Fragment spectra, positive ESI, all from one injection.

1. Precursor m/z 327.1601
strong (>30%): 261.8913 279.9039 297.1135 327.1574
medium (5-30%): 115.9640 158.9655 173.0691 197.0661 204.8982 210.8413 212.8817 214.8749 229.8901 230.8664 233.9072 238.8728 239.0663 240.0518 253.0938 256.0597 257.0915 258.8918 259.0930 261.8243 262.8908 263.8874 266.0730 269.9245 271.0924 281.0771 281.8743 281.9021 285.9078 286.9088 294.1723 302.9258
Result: Ion formula probably C20H23O4+. A better scan would help confirm this. Some main peaks are unassigned, so the spectrum may be mixed. RT = 12.0 min

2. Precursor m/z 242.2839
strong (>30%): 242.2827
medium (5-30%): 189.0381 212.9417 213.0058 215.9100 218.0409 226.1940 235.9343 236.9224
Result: Ion formula probably C16H36N+. RT = 10.0 min

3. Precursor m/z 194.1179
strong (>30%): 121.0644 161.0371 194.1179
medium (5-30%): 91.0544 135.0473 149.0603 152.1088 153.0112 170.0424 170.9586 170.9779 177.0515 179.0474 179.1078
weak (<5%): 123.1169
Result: Composition C11H16NO2+; not identified further. RT = 2.1 min

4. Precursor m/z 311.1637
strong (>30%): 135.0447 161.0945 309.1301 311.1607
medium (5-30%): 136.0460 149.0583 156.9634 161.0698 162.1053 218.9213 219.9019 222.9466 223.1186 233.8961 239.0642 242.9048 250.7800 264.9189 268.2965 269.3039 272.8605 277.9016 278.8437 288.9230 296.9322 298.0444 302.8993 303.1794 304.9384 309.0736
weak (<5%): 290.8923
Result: [M+H]+ of C20H22O3; best candidate, uncertain: Avobenzone, COc1ccc(C(=O)CC(=O)c2ccc(C(C)(C)C)cc2)cc1. Likely class: Linear 1,3-diarylpropanoids. RT = 9.3 min.
Ranked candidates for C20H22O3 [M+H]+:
- Avobenzone, COc1ccc(C(=O)CC(=O)c2ccc(C(C)(C)C)cc2)cc1, p=0.57
- COc1ccc(C(O)=CC(=O)c2ccc(C(C)(C)C)cc2)cc1, p=0.04
- other, p=0.39
Peaks:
- 135.0447: C8H7O2+
- 149.0583: C9H9O2+
- 161.0945: C11H13O+
- 311.1607: C20H23O3+ precursor

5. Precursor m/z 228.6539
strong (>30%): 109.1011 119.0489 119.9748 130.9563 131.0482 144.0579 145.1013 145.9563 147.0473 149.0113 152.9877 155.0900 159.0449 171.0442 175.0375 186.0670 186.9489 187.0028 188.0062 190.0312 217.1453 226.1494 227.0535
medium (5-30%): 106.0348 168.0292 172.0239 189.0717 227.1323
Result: No formula scored well. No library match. RT = 10.4 min

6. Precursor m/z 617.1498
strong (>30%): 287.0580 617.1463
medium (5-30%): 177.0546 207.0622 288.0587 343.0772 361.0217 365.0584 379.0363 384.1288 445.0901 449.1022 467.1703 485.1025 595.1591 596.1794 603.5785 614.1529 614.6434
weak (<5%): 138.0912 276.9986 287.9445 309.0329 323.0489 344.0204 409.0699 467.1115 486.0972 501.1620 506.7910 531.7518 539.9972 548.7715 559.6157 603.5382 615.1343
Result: Tentatively Veronicastroside, CC1OC(OC2C(Oc3cc(O)c4c(=O)cc(-c5ccc(O)c(O)c5)oc4c3)OC(CO)C(O)C2O)C(O)C(O)C1O or a related isomer (C27H30O15, [M+Na]+). A better scan would help confirm this. RT = 2.4 min.
Ranked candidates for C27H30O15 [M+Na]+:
- Veronicastroside, CC1OC(OC2C(Oc3cc(O)c4c(=O)cc(-c5ccc(O)c(O)c5)oc4c3)OC(CO)C(O)C2O)C(O)C(O)C1O, p=0.20
- CC1OC(OCC2OC(Oc3c(-c4ccc(O)c(O)c4)oc4cccc(O)c4c3=O)C(O)C(O)C2O)C(O)C(O)C1O, p=0.04
- Luteolin 7-rutinoside, CC1OC(OCC2OC(Oc3cc(O)c4c(=O)cc(-c5ccc(O)c(O)c5)oc4c3)C(O)C(O)C2O)C(O)C(O)C1O, p=0.04
- other, p=0.72
Peaks:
- 177.0546: C10H9O3+
- 207.0622: C9H12NaO4+
- 287.0580: C8H15O11+
- 343.0772: C16H16NaO7+
- 365.0584: C9H17O15+
- 409.0699: C16H18NaO11+
- 445.0901: C25H17O8+
- 485.1025: C22H22NaO11+
- 617.1463: C27H30NaO15+ precursor

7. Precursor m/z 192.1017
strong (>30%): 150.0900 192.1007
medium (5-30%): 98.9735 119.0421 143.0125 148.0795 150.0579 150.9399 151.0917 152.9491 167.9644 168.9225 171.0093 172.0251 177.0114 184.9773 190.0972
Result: Ion formula probably C11H14NO2+. RT = 1.5 min.
Peaks:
- 150.0900: C9H12NO+

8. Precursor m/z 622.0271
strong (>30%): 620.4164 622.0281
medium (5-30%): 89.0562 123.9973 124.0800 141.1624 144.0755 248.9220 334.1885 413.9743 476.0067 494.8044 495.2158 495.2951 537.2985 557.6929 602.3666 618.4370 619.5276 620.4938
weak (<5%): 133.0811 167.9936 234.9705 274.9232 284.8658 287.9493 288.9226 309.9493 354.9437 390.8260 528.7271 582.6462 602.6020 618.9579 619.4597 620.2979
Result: No formula scored well. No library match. RT = 11.1 min

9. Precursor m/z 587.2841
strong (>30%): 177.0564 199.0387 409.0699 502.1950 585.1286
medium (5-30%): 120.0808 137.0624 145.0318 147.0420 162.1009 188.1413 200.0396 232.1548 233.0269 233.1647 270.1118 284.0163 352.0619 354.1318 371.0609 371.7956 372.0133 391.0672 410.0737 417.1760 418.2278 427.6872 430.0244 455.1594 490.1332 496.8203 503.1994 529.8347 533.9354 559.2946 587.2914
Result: C33H39N4O6+; most likely C33H38N4O6 as [M+H]+. No structure assigned. A better scan would help confirm this. RT = 3.0 min.
Peaks:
- 120.0808: C8H10N+
- 199.0387: C12H7O3+
- 232.1548: C11H22NO4+
- 233.1647: C14H21N2O+
- 270.1118: C16H16NO3+
- 354.1318: C20H20NO5+
- 391.0672: C19H11N4O6+
- 417.1760: C20H25N4O6+
- 418.2278: C29H28N3+
- 455.1594: C27H23N2O5+
- 502.1950: C28H28N3O6+
- 559.2946: C32H39N4O5+
- 587.2914: C33H39N4O6+ precursor

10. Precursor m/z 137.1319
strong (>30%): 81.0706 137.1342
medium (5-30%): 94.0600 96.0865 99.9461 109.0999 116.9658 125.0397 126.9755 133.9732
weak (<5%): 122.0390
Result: Candidate ion formulas, none certain: C10H17+ (36% of fragment height). Assuming C10H17+: fragments: 109.0999 C8H13+, 81.0706 C6H9+. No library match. RT = 5.2 min

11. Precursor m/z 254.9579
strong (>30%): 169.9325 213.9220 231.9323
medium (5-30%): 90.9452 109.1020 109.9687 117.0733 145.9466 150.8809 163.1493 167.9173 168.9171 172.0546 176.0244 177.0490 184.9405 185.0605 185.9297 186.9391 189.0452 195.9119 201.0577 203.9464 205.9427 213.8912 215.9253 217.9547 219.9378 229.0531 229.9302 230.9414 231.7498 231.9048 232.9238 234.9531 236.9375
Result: No formula scored well. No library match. RT = 15.0 min

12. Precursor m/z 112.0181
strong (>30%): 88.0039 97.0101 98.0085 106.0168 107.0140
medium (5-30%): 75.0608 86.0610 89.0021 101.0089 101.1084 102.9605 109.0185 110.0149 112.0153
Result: No formula scored well. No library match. RT = 13.4 min

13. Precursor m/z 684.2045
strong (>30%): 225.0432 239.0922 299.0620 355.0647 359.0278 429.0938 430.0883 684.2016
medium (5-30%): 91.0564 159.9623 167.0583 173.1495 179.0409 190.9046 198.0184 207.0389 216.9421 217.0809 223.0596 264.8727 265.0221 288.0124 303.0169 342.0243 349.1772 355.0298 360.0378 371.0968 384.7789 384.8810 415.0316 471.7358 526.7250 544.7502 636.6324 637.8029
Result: Reads as siloxane background ion. A better scan would help confirm this. RT = 12.9 min

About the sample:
Species: Citrus sinensis
Mass spectrometer: maXis 4G
Preparation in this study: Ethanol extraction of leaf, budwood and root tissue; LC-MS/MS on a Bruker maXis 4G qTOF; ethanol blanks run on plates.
Study design: Ethanol extracts of sweet orange (Citrus sinensis) trees from Florida orchards were profiled by LC-MS to study citrus greening (HLB). Trees classed as survivors, sick or non-survivors were sampled across groves, rootstocks and scions, in leaf, budwood and root tissue over two years.
Strain: Hamlin scion
Material: Budwood
Genotype: rootstock Swingle
Disease rating: 3
Setting: orchard grove
Health: Sick
Extract: ethanol
Dataset: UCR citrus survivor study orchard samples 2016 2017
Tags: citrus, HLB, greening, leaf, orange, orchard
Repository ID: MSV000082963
